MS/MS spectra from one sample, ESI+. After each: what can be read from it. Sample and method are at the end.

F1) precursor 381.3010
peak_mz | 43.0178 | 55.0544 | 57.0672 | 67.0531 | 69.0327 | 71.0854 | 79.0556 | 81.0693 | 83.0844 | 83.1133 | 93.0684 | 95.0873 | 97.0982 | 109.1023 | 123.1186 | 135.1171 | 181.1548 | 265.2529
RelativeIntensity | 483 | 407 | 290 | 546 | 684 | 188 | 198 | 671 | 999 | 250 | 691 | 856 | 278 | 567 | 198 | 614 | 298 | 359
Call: Ion formula C23H41O4+; adduct and structure open. Retention 193 s.

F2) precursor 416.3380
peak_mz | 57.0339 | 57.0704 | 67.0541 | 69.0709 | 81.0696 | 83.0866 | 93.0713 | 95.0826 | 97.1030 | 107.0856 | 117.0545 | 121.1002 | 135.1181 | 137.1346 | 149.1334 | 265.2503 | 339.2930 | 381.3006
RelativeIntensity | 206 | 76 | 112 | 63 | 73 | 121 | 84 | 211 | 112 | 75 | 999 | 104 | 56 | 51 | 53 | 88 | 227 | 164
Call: Neutral losses: H2O + NH3 to 381.3006. Ranked ion formulas (unconfirmed): C23H46NO5+ (48% of fragment height). Under C23H46NO5+: main product ions: 381.3006 C23H41O4+, 121.1002 C9H13+, 117.0545 C5H9O3+, 107.0856 C8H11+, 81.0696 C6H9+, 67.0541 C5H7+, 57.0704 C4H9+, 57.0339 C3H5O+. Retention 193 s.

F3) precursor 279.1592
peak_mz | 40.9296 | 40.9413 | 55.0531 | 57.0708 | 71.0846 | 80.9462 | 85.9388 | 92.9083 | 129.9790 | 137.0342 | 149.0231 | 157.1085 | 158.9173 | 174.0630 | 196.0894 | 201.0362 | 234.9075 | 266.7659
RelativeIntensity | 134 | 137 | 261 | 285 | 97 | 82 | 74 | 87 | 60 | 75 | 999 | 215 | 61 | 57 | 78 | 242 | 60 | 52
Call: Ion formula C16H23O4+; adduct and structure open. Retention 212 s.

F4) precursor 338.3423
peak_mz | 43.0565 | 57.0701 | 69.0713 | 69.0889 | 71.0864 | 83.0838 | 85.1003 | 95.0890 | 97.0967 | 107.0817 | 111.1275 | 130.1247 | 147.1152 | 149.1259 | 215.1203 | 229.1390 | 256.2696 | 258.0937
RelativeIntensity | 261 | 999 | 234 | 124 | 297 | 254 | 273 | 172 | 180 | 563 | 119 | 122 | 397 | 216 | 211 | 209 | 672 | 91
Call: Fragments with one fitting formula: 85.1003 C6H13+, 57.0701 C4H9+. Retention 215 s.

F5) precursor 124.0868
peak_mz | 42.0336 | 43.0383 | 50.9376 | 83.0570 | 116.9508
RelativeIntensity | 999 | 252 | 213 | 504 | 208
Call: Ion formula C6H10N3+; adduct and structure open. Retention 225 s.

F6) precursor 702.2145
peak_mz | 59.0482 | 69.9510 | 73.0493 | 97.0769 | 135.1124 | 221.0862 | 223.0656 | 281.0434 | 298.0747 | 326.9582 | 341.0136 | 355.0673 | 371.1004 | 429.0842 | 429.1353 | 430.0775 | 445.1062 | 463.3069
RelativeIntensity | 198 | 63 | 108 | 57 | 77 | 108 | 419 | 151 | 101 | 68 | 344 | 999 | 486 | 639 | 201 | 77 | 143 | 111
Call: Reads as siloxane background ion. A better scan would help confirm this. (p = 0.93). Retention 226 s.

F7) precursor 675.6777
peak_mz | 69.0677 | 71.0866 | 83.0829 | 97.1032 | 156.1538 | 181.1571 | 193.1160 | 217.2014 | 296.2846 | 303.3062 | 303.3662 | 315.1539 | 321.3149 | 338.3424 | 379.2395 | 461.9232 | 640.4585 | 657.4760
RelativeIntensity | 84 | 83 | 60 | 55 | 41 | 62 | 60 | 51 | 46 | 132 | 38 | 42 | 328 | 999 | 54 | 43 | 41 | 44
ion | - | - | - | - | - | - | - | - | - | - | - | - | C22H41O+ | C22H44NO+ | - | - | - | -
Call: Ion formula probably C44H87N2O2+. (p = 0.76). Retention 228 s.

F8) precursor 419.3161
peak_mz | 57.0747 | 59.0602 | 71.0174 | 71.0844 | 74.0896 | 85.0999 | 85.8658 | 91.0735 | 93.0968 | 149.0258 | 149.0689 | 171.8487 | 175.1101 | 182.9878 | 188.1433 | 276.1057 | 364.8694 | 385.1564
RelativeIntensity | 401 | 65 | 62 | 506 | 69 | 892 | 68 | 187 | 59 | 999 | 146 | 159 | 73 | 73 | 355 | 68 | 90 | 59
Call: Ion formula C26H43O4+; adduct and structure open. A better scan would help confirm this. Much of the strong signal is not assigned to this ion. Retention 236 s.

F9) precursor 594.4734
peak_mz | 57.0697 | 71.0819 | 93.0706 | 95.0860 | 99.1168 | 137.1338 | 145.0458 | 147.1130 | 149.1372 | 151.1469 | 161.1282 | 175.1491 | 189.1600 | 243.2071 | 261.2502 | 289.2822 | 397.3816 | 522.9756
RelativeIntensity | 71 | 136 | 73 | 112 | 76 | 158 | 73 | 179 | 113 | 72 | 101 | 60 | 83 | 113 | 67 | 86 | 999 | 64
ion | C4H9+ | - | C7H9+ | C7H11+ | C7H15+ | - | - | - | - | C11H19+ | - | - | - | - | - | - | C29H49+ | -
Call: [M+NH4]+ of C35H60O6; a weak lead is Daucosterol, CCC(CCC(C)C1CCC2C3CC=C4CC(OC5OC(CO)C(O)C(O)C5O)CCC4(C)C3CCC12C)C(C)C or something close to it. Likely class: Steroids and steroid derivatives. (p = 0.68). Retention 247 s.
Structure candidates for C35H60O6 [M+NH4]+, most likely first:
Daucosterol, CCC(CCC(C)C1CCC2C3CC=C4CC(OC5OC(CO)C(O)C(O)C5O)CCC4(C)C3CCC12C)C(C)C 0.26
CCC(CCC(C)C1CCC2C3CC=C4C(OC5OC(CO)C(O)C(O)C5O)CCCC4(C)C3CCC12C)C(C)C 0.03
CC(C)C(C)CCCC(C)C1CCC2C3CC=C4CC(OC5OC(CO)C(O)C(O)C5O)CCC4(C)C3CCC12C (in silico) 0.03
other 0.68

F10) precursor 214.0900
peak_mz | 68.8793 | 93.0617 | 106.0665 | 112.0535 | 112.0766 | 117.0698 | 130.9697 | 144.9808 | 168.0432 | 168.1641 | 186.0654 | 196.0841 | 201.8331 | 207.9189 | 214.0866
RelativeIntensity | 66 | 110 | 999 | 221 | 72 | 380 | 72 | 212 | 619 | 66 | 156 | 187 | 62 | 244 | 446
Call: Ion formula C10H16NO2S+; adduct and structure open. A better scan would help confirm this. Retention 254 s.

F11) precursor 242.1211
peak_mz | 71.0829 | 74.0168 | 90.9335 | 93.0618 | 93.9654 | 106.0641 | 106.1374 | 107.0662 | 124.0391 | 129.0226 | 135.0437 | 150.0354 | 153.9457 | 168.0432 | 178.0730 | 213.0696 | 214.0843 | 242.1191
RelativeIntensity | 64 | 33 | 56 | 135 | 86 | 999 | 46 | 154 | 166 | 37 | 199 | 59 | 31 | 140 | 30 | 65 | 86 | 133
ion | - | - | - | - | - | C7H8N+ | - | - | C6H6NO2+ | - | C8H7O2+ | - | - | - | - | - | - | C12H20NO2S+ precursor
Call: Ion formula probably C12H20NO2S+. (p = 0.67). Retention 257 s.

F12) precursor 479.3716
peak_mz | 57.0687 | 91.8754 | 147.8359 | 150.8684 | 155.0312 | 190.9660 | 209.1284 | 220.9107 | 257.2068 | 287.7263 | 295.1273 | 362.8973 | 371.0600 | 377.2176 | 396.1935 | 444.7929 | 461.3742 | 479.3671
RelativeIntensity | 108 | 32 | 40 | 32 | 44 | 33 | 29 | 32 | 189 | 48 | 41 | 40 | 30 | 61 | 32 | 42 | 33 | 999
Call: Ion formula C27H52NaO5+; adduct and structure open. Another ion of the same compound would help confirm this. Retention 260 s.

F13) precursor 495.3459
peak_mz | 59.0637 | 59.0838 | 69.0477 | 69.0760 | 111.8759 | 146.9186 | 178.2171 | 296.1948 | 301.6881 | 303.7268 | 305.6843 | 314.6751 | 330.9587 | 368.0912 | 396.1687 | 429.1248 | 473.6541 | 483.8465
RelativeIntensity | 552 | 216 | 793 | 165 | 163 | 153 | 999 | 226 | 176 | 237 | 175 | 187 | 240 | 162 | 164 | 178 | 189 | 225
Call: Ion formula probably C27H52KO5+. Another ion of the same compound would help confirm this. Much of the strong signal is not assigned to this ion. Retention 262 s.

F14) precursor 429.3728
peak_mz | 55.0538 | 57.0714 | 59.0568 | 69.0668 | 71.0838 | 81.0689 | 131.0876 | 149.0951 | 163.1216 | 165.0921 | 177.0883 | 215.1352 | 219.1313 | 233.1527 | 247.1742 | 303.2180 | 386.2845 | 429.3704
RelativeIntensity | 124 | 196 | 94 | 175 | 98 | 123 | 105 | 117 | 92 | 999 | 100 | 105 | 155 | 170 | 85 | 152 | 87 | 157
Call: Ion formula probably C29H49O2+. Retention 264 s.

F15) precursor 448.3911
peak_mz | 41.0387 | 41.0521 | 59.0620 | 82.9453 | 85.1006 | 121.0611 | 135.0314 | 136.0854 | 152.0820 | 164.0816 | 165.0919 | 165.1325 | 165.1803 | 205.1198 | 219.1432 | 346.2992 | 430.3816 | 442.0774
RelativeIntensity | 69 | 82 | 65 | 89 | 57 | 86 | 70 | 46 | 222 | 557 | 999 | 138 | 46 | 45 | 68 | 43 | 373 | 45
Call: Fragments with one fitting formula: 85.1006 C6H13+, 41.0387 C3H5+. Retention 265 s.

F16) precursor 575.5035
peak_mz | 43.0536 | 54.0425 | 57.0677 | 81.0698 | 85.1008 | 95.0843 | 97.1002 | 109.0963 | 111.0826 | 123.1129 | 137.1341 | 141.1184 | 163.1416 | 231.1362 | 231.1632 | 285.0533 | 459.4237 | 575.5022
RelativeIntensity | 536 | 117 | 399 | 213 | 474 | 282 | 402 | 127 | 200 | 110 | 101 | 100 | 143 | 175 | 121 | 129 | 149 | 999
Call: Ion formula probably C37H67O4+. Retention 272 s.

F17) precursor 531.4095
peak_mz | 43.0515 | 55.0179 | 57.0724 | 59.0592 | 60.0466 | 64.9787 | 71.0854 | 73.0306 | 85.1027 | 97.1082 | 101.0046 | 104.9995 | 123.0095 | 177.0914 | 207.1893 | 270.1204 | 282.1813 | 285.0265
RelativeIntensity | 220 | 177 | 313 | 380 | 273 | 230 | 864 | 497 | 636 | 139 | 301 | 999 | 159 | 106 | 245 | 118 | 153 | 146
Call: Likely formula C30H58O5S ([M+H]+, ion C30H59O5S+). Much of the strong signal is not assigned to this ion. Retention 277 s.

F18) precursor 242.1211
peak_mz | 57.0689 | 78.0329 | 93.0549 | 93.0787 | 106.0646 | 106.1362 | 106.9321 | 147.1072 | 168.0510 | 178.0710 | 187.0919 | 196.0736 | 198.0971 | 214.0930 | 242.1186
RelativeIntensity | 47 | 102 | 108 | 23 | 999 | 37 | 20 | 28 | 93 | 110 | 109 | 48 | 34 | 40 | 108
ion | C4H9+ | C5H4N+ | - | - | C7H8N+ | - | - | - | - | - | - | - | - | - | C12H20NO2S+ precursor
Call: Ion formula probably C12H20NO2S+. Likely class: Benzene and substituted derivatives. A better scan would help confirm this. (p = 0.72). Retention 293 s.

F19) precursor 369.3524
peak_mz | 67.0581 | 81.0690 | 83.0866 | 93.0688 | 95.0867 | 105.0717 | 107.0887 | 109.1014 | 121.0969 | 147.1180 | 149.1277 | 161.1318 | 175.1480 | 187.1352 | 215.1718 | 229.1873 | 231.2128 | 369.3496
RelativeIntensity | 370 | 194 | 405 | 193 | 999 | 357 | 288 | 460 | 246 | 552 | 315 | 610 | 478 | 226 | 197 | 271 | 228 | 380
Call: Ion formula C27H45+; adduct and structure open. Retention 297 s.

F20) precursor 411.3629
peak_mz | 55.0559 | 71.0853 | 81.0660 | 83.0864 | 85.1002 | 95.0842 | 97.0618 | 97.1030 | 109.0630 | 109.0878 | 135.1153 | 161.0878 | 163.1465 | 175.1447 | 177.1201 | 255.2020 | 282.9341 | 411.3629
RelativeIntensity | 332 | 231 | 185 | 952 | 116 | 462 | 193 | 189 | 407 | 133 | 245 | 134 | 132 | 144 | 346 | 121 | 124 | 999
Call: Ion formula C29H47O+; adduct and structure open. A better scan would help confirm this. Retention 301 s.

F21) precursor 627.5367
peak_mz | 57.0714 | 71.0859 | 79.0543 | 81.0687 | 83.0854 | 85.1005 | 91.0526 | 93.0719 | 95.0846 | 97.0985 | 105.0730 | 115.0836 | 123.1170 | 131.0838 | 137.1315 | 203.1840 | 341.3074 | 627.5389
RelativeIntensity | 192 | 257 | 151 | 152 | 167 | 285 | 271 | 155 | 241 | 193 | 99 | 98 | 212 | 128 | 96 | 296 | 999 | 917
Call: Fragments with one fitting formula: 137.1315 C10H17+, 123.1170 C9H15+, 95.0846 C7H11+, 85.1005 C6H13+, 83.0854 C6H11+, 79.0543 C6H7+, 71.0859 C5H11+. Retention 301 s.

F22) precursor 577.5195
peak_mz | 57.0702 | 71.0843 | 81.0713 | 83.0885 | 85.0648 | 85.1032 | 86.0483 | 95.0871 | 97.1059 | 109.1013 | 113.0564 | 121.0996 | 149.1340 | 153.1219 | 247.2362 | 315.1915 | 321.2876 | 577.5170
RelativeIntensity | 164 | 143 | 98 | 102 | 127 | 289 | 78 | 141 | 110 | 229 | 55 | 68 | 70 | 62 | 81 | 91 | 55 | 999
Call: Ion formula C37H69O4+; adduct and structure open. Retention 308 s.

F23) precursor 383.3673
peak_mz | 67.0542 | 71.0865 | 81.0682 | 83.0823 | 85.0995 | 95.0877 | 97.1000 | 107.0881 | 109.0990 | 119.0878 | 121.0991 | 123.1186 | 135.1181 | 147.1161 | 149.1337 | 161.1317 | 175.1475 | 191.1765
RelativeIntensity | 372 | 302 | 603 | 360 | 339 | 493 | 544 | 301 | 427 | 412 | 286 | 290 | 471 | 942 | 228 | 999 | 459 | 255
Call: Ion formula C28H47+; adduct and structure open. A better scan would help confirm this. Retention 311 s.

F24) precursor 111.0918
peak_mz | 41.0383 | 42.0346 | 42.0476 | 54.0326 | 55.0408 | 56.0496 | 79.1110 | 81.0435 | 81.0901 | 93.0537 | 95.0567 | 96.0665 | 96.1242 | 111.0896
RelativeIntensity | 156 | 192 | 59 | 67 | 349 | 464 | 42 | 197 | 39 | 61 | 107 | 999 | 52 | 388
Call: Ion formula C6H11N2+; adduct and structure open. A better scan would help confirm this. Retention 326 s.

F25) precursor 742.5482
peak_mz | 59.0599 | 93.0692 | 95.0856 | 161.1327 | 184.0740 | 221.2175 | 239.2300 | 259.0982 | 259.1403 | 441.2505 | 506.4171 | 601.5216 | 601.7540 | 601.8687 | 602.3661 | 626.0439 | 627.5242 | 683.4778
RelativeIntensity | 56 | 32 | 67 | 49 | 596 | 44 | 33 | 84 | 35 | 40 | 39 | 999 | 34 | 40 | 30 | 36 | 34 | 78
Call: Fragments with one fitting formula: 95.0856 C7H11+, 59.0599 C2H7N2+. Retention 333 s.

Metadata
Organism or sample type: Mus musculus
This injection: method: Q-TOF positive mode, MS/MS, CSH column
Data set: Metabolomics Workbench ST000321 - GNPS - Effects of LGG on current drinkers gut metabolism
